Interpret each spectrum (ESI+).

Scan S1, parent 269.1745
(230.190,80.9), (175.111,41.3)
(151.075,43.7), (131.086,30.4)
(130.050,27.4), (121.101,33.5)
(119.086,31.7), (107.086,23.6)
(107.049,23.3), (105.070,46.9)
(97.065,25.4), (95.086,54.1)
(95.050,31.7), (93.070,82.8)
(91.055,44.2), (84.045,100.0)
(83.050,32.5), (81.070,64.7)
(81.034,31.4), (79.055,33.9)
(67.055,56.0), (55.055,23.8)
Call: Small ions: 121.101 C9H13+, 119.086 C9H11+, 107.086 C8H11+, 107.049 C7H7O+, 105.070 C8H9+, 97.065 C6H9O+, 95.086 C7H11+, 95.050 C6H7O+, 93.070 C7H9+, 91.055 C7H7+, 83.050 C5H7O+, 81.070 C6H9+, 81.034 C5H5O+, 79.055 C6H7+. Often a marker: 91.055 (benzyl or tropylium); isomers are possible. CE 27.5.

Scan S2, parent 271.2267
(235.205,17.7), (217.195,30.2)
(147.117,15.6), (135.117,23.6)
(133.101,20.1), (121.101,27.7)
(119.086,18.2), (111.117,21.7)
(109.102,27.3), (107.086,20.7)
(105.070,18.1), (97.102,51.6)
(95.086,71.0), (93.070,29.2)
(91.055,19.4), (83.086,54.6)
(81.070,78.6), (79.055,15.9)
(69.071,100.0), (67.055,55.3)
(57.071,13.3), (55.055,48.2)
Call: Composition C16H31O3+; not identified further. Likely class: Fatty Acyls. Confidence 1.00. CE 27.5.
Peak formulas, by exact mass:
55.055 = C4H7+
57.071 = C4H9+
67.055 = C5H7+
69.071 = C5H9+
79.055 = C6H7+
81.070 = C6H9+
83.086 = C6H11+
91.055 = C7H7+
93.070 = C7H9+
95.086 = C7H11+
97.102 = C7H13+
105.070 = C8H9+
107.086 = C8H11+
109.102 = C8H13+
111.117 = C8H15+
119.086 = C9H11+
121.101 = C9H13+
133.101 = C10H13+
135.117 = C10H15+
147.117 = C11H15+
217.195 = C16H25+ loss of 3 H2O
235.205 = C16H27O+ loss of 2 H2O

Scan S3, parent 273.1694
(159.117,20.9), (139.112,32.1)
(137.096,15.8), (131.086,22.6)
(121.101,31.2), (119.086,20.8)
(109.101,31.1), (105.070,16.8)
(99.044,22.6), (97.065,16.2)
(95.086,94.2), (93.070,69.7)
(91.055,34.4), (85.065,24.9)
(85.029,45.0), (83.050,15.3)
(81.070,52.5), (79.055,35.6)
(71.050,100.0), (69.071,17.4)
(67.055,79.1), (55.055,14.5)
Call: Likely formula C14H24O5 ([M+H]+, ion C14H25O5+). Confidence 0.76. CE 27.5.
Peak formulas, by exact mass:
55.055 = C4H7+
67.055 = C5H7+
69.071 = C5H9+
71.050 = C4H7O+
79.055 = C6H7+
81.070 = C6H9+
83.050 = C5H7O+
85.029 = C4H5O2+
85.065 = C5H9O+
91.055 = C7H7+
93.070 = C7H9+
95.086 = C7H11+
97.065 = C6H9O+
99.044 = C5H7O2+
105.070 = C8H9+
109.101 = C8H13+
119.086 = C9H11+
121.101 = C9H13+
131.086 = C10H11+
137.096 = C9H13O+
139.112 = C9H15O+
159.117 = C12H15+

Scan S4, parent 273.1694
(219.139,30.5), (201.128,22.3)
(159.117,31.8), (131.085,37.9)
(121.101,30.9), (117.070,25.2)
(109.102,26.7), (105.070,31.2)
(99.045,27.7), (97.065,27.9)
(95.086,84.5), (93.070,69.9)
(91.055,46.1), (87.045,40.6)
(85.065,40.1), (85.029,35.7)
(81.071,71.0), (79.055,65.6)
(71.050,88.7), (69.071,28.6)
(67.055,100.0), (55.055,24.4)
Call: Likely formula C14H24O5 ([M+H]+, ion C14H25O5+). Confidence 0.76. CE 27.5.
Peak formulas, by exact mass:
55.055 = C4H7+
67.055 = C5H7+
69.071 = C5H9+
71.050 = C4H7O+
79.055 = C6H7+
81.071 = C6H9+
85.029 = C4H5O2+
85.065 = C5H9O+
87.045 = C4H7O2+
91.055 = C7H7+
93.070 = C7H9+
95.086 = C7H11+
97.065 = C6H9O+
99.045 = C5H7O2+
105.070 = C8H9+
109.102 = C8H13+
117.070 = C9H9+
121.101 = C9H13+
131.085 = C10H11+
159.117 = C12H15+
201.128 = C14H17O+ loss of H8O4
219.139 = C14H19O2+ loss of 3 H2O

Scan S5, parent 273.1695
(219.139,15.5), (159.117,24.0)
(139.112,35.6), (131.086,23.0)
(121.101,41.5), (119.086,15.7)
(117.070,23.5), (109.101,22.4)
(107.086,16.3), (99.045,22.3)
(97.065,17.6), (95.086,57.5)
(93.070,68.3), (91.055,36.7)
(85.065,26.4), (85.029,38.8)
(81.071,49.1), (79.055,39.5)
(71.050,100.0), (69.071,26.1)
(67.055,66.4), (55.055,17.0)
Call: Likely formula C14H24O5 ([M+H]+, ion C14H25O5+). Confidence 0.75. CE 27.5.
Peak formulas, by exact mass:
55.055 = C4H7+
67.055 = C5H7+
69.071 = C5H9+
71.050 = C4H7O+
79.055 = C6H7+
81.071 = C6H9+
85.029 = C4H5O2+
85.065 = C5H9O+
91.055 = C7H7+
93.070 = C7H9+
95.086 = C7H11+
97.065 = C6H9O+
99.045 = C5H7O2+
107.086 = C8H11+
109.101 = C8H13+
117.070 = C9H9+
119.086 = C9H11+
121.101 = C9H13+
131.086 = C10H11+
139.112 = C9H15O+
159.117 = C12H15+
219.139 = C14H19O2+ loss of 3 H2O

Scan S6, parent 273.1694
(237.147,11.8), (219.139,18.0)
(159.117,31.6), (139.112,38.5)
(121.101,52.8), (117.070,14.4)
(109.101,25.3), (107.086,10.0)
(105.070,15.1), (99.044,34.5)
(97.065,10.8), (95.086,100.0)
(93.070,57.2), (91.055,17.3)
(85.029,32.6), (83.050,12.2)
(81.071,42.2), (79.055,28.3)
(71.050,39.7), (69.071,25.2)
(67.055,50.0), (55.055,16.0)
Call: Likely formula C14H24O5 ([M+H]+, ion C14H25O5+). Confidence 0.75. CE 27.5.
Peak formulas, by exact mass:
55.055 = C4H7+
67.055 = C5H7+
69.071 = C5H9+
71.050 = C4H7O+
79.055 = C6H7+
81.071 = C6H9+
83.050 = C5H7O+
85.029 = C4H5O2+
91.055 = C7H7+
93.070 = C7H9+
95.086 = C7H11+
97.065 = C6H9O+
99.044 = C5H7O2+
105.070 = C8H9+
107.086 = C8H11+
109.101 = C8H13+
117.070 = C9H9+
121.101 = C9H13+
139.112 = C9H15O+
159.117 = C12H15+
219.139 = C14H19O2+ loss of 3 H2O

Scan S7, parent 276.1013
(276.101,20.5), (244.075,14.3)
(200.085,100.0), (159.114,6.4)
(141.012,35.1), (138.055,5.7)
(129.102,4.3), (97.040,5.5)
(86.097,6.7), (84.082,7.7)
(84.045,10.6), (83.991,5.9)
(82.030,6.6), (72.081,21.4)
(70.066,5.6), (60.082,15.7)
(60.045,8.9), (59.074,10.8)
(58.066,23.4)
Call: Losses from the precursor: CH4O to 244.075. Small ions: 138.055 C7H8NO2+, 84.045 C4H6NO+. Candidate ion formulas, none certain: C10H18N3O4S+ (score 0.11, explains 43%). CE 27.5.

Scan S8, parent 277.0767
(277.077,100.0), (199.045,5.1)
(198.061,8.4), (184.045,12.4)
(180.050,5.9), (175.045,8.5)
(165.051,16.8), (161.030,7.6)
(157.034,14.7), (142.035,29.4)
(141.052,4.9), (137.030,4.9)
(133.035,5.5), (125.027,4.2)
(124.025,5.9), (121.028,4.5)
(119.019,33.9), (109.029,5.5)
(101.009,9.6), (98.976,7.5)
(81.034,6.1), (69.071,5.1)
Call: No annotation. CE 27.5.

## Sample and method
Source given for the study: Ginkgo biloba
MS platform: Q Exactive
Title: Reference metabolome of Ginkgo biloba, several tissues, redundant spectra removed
